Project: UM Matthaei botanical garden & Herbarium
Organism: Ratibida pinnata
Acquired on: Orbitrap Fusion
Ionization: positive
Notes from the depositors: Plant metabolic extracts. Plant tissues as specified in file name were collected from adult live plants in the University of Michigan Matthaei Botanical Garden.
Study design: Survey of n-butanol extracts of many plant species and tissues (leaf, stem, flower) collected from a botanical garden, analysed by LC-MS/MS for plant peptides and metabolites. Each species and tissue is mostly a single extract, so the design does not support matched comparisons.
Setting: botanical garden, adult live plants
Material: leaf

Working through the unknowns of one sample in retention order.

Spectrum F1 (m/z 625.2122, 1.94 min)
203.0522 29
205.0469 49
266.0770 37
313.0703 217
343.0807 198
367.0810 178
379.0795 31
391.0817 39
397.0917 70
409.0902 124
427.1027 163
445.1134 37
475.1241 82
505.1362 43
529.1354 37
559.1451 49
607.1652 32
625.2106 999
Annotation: Best ion formula, uncertain: C27H38NaO15+. Another ion of the same compound would help confirm this.

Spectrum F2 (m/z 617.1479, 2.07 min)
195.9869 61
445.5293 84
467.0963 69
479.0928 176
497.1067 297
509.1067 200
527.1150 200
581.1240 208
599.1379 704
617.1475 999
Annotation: Likely Vicenin 2, O=c1cc(-c2ccc(O)cc2)oc2c(C3OC(CO)C(O)C(O)C3O)c(O)c(C3OC(CO)C(O)C(O)C3O)c(O)c12 (C27H30O15, [M+Na]+). Likely class: Flavonoids. Confidence 0.81.
Peak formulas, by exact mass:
- 617.1475: precursor
- 599.1379: C27H28NaO14+ (loss of H2O)
- 527.1150: C24H24NaO12+ (loss of C3H6O3)
Possible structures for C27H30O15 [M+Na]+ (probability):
- Vicenin 2, O=c1cc(-c2ccc(O)cc2)oc2c(C3OC(CO)C(O)C(O)C3O)c(O)c(C3OC(CO)C(O)C(O)C3O)c(O)c12, p=0.81
- O=c1c(-c2ccc(O)cc2)coc2c(C3OC(CO)C(O)C(O)C3O)c(O)c(C3OC(CO)C(O)C(O)C3O)c(O)c12, p=0.04
- none of these, p=0.15

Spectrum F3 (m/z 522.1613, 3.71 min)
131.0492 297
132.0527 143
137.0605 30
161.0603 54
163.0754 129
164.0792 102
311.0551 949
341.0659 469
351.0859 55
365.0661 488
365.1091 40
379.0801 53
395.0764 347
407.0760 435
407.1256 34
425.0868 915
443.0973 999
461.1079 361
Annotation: Best ion formula, uncertain: C24H28NO12+. Confidence 0.59.
Peak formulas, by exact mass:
- 461.1079: C22H21O11+ (loss of C2H7NO)
- 443.0973: C22H19O10+ (loss of C2H9NO2)
- 425.0868: C22H17O9+ (loss of C2H11NO3)
- 407.0760: C22H15O8+
- 395.0764: C21H15O8+
- 365.1091: C14H21O11+
- 341.0659: C18H13O7+
- 311.0551: C17H11O6+
- 163.0754: C10H11O2+
- 161.0603: C10H9O2+
- 131.0492: C9H7O+

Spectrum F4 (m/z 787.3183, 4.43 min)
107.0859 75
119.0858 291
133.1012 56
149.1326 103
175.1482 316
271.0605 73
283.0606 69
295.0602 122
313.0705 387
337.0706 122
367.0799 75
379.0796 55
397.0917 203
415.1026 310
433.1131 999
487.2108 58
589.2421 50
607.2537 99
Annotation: By mass alone: 149.1326 C11H17+, 133.1012 C10H13+, 119.0858 C9H11+, 107.0859 C8H11+. No formula scored well. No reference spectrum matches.

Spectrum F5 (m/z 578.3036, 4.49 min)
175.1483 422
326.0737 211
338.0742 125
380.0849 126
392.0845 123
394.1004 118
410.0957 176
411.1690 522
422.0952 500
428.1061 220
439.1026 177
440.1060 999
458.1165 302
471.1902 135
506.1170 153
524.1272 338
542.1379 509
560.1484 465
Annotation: No formula scored well. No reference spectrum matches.

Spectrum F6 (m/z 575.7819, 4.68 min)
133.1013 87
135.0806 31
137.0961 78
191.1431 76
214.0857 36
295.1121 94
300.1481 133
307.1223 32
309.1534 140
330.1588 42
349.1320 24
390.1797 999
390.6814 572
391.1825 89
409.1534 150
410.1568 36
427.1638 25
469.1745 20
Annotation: By mass alone: 137.0961 C9H13O+, 133.1013 C10H13+. No formula scored well. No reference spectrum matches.

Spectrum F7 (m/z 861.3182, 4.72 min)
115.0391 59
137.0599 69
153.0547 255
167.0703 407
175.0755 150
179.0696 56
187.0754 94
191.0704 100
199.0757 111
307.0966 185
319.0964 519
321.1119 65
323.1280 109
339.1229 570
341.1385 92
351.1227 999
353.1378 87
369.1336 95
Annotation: Ion C41H50N4NaO15+, likely [M+Na]+ of C41H50N4O15; structure open. Another ion of the same compound would help confirm this. Confidence 0.77.
Peak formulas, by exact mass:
- 199.0757: C13H11O2+
- 191.0704: C11H11O3+
- 187.0754: C12H11O2+
- 179.0696: C10H11O3+
- 175.0755: C11H11O2+
- 167.0703: C9H11O3+
- 153.0547: C8H9O3+
- 137.0599: C8H9O2+
- 115.0391: C5H7O3+

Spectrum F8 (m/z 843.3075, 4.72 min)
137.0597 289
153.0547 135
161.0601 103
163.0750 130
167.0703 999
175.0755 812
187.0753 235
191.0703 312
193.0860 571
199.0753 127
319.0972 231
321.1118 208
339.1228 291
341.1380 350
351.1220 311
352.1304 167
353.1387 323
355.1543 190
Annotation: Best ion formula, uncertain: C41H48N4NaO14+. Another ion of the same compound would help confirm this. Confidence 0.69.
Peak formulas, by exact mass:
- 199.0753: C13H11O2+
- 193.0860: C11H13O3+
- 191.0703: C11H11O3+
- 187.0753: C12H11O2+
- 175.0755: C11H11O2+
- 167.0703: C9H11O3+
- 163.0750: C10H11O2+
- 161.0601: C10H9O2+
- 153.0547: C8H9O3+
- 137.0597: C8H9O2+
